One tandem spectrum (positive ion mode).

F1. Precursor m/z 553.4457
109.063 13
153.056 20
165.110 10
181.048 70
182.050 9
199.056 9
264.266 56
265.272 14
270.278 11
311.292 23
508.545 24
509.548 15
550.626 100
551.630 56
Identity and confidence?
Tentative composition C33H61O6+. Another ion of the same compound would help confirm this. Some main peaks are unassigned, so the spectrum may be mixed. RT 12.6 min.

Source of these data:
Study organism: Homo sapiens
Instrument: maXis
Study design: Co-cultures of cystic fibrosis sputum samples with fermented food samples were grown in the WinCF system. Designs include fermented foods alone, sputum alone, sputum with food, and fermented foods at varying pH.
Sample metadata: material: fermented food; food sample: FF6
Dataset: CF Sputum vs. Food
